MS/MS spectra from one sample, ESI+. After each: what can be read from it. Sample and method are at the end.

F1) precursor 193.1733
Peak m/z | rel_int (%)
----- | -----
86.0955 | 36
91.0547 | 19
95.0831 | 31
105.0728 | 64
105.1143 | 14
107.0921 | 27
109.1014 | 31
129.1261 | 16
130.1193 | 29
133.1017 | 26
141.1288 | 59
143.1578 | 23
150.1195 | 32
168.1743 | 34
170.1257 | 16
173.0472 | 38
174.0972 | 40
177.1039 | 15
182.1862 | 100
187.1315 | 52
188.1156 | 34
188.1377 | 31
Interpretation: Unassigned. Eluted at 220 s.

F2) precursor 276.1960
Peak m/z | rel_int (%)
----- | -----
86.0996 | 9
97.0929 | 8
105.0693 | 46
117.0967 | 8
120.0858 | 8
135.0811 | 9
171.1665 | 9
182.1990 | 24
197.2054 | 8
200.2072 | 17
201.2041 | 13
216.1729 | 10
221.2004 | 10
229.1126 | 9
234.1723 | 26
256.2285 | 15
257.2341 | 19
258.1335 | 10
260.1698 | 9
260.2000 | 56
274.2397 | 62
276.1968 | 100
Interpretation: Best ion formula, uncertain: C17H26NO2+. Eluted at 226 s.

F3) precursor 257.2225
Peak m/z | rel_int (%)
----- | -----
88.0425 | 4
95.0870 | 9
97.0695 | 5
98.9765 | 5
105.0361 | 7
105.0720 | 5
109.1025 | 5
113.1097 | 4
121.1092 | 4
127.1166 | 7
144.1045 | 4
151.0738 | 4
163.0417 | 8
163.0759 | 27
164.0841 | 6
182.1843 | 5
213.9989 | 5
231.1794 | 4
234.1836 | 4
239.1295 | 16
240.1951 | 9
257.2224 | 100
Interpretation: Neutral losses: NH3 to 240.1951. Small ions: 109.1025 C8H13+, 95.0870 C7H11+. Eluted at 236 s.

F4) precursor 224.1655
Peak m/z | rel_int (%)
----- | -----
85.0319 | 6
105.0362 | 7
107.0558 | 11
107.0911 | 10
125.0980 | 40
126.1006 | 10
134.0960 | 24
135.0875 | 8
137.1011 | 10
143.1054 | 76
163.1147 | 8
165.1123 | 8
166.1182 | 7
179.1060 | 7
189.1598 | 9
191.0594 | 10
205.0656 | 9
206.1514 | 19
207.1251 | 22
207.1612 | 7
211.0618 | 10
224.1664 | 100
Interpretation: Composition C13H22NO2+; not identified further. This scan alone may not settle the call. Eluted at 243 s.

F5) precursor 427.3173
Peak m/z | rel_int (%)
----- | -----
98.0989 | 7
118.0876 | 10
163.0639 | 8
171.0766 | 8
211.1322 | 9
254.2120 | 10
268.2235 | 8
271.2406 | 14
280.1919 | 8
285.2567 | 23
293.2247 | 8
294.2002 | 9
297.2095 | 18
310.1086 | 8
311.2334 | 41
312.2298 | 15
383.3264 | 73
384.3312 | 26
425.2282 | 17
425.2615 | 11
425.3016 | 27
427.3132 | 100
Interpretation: Tentative formulas, best first: C23H43N2O5+ 0.33. Neutral losses: CO2 to 383.3264. Small ions: 118.0876 C5H12NO2+. Eluted at 246 s.

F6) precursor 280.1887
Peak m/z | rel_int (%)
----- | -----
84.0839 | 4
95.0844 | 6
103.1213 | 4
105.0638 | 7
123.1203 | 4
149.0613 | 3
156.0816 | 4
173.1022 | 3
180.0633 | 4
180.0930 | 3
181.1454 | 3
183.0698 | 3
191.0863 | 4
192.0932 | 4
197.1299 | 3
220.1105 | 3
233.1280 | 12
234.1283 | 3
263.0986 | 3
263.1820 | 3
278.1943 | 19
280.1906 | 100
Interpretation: Small ions: 103.1213 C5H15N2+. Eluted at 249 s.

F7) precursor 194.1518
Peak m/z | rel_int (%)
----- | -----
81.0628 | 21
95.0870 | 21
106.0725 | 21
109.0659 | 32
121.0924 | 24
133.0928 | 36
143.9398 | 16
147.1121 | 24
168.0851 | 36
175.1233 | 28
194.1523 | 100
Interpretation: Best ion formula, uncertain: C10H21NNaO+. Another ion of the same compound would help confirm this. Much of the strong signal is not assigned to this ion. Eluted at 256 s.

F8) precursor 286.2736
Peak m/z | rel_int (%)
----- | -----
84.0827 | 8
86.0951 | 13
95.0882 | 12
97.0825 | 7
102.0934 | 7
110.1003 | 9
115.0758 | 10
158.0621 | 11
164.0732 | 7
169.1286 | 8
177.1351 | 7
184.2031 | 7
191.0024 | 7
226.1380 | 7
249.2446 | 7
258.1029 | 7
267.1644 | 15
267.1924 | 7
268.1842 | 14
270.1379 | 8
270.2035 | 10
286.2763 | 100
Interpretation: Best ion formula, uncertain: C17H36NO2+. Eluted at 270 s.

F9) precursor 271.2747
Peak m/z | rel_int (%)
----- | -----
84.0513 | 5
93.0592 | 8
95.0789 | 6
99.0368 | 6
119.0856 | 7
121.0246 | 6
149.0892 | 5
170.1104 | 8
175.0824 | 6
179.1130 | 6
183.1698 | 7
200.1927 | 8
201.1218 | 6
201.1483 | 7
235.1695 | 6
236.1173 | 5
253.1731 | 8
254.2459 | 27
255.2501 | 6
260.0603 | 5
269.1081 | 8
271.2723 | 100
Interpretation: Best ion formula, uncertain: C16H35N2O+. This scan alone may not settle the call. Eluted at 277 s.

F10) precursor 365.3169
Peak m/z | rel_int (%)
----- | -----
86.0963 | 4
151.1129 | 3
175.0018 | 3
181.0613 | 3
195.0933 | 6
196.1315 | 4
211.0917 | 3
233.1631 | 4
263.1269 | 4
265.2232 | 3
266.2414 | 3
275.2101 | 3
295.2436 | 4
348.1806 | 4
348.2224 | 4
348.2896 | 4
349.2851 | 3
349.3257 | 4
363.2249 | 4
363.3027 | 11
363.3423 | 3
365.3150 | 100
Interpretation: Tentative formulas, best first: C22H41N2O2+ 0.57. The first would be C22H40N2O2 as [M+H]+. Under C22H41N2O2+: peaks explained: 349.2851 C21H37N2O2+, 348.2896 C22H38NO2+, 196.1315 C11H18NO2+, 151.1129 C10H15O+, 86.0963 C5H12N+. Neutral losses: NH3 to 348.2896. Eluted at 283 s.

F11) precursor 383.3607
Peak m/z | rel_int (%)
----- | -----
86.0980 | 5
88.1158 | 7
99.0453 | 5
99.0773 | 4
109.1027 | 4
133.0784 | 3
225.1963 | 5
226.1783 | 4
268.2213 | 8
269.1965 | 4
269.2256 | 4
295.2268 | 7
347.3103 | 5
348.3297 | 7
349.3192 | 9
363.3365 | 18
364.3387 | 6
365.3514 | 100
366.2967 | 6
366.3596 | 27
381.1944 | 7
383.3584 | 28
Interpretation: Tentative formulas, best first: C23H47N2O2+ 0.92. The first would be C23H46N2O2 as [M+H]+. Under C23H47N2O2+: peaks explained: 365.3514 C23H45N2O+, 349.3192 C22H41N2O+, 348.3297 C23H42NO+, 225.1963 C13H25N2O+, 99.0453 C5H7O2+, 86.0980 C5H12N+. Neutral losses: H2O to 365.3514. Eluted at 284 s.

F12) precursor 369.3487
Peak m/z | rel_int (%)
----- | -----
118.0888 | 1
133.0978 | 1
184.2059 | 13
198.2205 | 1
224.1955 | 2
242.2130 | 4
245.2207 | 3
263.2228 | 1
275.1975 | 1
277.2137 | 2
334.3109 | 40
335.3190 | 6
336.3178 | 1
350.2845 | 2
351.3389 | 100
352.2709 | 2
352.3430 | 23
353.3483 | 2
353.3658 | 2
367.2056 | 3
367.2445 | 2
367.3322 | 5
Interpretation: Tentatively the lipid FA 18:1;O amide of putrescine (C22H44N2O2, [M+H]+). Estimated probability 0.77. Eluted at 289 s.
Peaks: 184.2059 = C12H26N+ | 242.2130 = C14H28NO2+ | 334.3109 = C22H40NO+ | 351.3389 = C22H43N2O+

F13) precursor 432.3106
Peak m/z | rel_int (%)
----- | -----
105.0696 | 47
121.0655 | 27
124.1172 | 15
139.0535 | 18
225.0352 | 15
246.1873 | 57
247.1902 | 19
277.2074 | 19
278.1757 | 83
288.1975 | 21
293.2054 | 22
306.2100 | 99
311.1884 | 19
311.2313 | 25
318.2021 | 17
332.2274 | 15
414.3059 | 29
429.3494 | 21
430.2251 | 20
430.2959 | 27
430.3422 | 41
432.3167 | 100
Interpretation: Tentative formulas, best first: C23H46NO4S+ 0.09. Eluted at 290 s.

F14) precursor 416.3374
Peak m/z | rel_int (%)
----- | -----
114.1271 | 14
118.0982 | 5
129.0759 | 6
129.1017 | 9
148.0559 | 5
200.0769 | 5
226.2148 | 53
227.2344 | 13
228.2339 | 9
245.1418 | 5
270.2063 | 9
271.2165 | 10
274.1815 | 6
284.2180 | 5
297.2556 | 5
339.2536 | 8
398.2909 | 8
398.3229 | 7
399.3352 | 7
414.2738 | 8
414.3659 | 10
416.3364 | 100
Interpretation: Best ion formula, uncertain: C23H46NO5+. This scan alone may not settle the call. Estimated probability 0.68. Eluted at 295 s.
Peaks: 114.1271 = C7H16N+ | 226.2148 = C14H28NO+ | 228.2339 = C14H30NO+ | 270.2063 = C15H28NO3+ | 297.2556 = C22H33+ | 339.2536 = C20H35O4+ | 398.3229 = C23H44NO4+ | 416.3364 = precursor

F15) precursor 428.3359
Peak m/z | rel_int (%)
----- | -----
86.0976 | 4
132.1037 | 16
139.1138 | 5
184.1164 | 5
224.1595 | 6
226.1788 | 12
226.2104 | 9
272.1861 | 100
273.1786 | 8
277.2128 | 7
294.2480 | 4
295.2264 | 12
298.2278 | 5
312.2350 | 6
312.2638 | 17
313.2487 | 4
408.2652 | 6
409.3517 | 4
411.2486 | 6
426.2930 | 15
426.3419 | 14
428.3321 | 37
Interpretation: Tentative formulas, best first: C24H46NO5+ 0.49. Small ions: 132.1037 C6H14NO2+. Eluted at 298 s.

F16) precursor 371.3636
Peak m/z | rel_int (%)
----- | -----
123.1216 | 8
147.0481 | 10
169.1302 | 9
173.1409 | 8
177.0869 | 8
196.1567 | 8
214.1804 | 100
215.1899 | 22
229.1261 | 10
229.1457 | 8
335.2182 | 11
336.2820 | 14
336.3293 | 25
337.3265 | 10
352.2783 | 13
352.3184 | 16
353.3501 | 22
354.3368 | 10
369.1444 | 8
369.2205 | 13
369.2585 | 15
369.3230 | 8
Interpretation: Tentative formulas, best first: C22H47N2O2+ 0.55. The first would be C22H46N2O2 as [M+H]+. Under C22H47N2O2+: fragments: 354.3368 C22H44NO2+, 353.3501 C22H45N2O+, 336.3293 C22H42NO+, 214.1804 C12H24NO2+. Neutral losses: NH3 to 354.3368, H2O + NH3 to 336.3293. Eluted at 302 s.

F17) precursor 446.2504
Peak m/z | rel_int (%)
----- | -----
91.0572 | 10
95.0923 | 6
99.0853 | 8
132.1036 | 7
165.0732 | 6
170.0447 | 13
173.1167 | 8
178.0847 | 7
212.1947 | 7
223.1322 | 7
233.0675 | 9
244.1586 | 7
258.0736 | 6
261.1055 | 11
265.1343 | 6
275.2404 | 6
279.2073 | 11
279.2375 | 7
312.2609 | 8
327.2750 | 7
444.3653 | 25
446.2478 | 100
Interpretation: Best ion formula, uncertain: C23H37NNaO6+. Another ion of the same compound would help confirm this. Eluted at 314 s.

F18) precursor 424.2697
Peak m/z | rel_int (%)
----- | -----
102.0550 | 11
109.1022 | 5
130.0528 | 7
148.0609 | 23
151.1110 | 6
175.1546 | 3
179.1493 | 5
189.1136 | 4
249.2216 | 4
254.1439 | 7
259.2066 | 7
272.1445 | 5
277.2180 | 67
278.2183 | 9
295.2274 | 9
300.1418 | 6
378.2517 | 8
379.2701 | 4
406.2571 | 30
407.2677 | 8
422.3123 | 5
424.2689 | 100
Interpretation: Best ion formula, uncertain: C23H38NO6+. Estimated probability 0.79. Eluted at 320 s.
Peaks: 102.0550 = C4H8NO2+ | 109.1022 = C8H13+ | 148.0609 = C5H10NO4+ | 151.1110 = C10H15O+ | 189.1136 = C9H17O4+ | 249.2216 = C17H29O+ | 259.2066 = C18H27O+ | 277.2180 = C18H29O2+ | 295.2274 = C18H31O3+ | 300.1418 = C14H22NO6+ | 406.2571 = C23H36NO5+ | 424.2689 = precursor

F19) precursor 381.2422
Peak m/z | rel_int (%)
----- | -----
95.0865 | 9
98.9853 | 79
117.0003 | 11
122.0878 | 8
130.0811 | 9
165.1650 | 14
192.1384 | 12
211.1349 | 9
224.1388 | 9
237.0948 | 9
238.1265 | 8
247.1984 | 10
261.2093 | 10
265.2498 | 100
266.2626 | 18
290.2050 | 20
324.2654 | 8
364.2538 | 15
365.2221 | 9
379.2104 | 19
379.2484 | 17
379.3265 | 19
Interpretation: Small ions: 165.1650 C12H21+, 95.0865 C7H11+. Eluted at 320 s.

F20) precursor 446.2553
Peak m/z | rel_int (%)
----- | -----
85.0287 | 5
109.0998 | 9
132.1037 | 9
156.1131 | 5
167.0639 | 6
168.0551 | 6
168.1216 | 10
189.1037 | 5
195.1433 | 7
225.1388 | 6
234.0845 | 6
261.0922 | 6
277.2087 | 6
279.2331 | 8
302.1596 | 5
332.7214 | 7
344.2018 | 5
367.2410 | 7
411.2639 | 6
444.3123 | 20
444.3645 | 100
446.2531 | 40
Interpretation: Best ion formula, uncertain: C23H37NNaO6+. Another ion of the same compound would help confirm this. Much of the strong signal is not assigned to this ion. Eluted at 321 s.

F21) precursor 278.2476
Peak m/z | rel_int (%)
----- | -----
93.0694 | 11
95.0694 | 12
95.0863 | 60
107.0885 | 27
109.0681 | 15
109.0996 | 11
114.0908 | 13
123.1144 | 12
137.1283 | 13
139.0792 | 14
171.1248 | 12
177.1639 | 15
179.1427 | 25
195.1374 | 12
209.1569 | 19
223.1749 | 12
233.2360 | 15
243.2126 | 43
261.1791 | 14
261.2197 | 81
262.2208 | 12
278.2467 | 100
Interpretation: Best ion formula, uncertain: C18H32NO+. Eluted at 326 s.

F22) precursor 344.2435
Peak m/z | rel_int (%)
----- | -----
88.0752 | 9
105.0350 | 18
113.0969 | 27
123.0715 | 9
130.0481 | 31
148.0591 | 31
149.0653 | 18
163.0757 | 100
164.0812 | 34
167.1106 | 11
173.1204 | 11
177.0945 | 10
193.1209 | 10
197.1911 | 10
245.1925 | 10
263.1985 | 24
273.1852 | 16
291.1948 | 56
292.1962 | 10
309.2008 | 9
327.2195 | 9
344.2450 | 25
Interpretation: Best ion formula, uncertain: C18H34NO5+. This spectrum alone may not be enough to confirm it. Estimated probability 0.65. Eluted at 331 s.
Peaks: 105.0350 = C7H5O+ | 113.0969 = C7H13O+ | 163.0757 = C10H11O2+ | 197.1911 = C13H25O+ | 245.1925 = C17H25O+ | 263.1985 = C17H27O2+ | 273.1852 = C18H25O2+ | 291.1948 = C18H27O3+ | 327.2195 = C18H31O5+ | 344.2450 = precursor

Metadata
Organism: Homo sapiens
Acquired on: maXis
Run details: method: reverse phase C18, positive ESI, maXis II; material: skin swab; extract: 80% methanol; clinical group: deceased; treatment: decomposition of donor body outdoors
Dataset: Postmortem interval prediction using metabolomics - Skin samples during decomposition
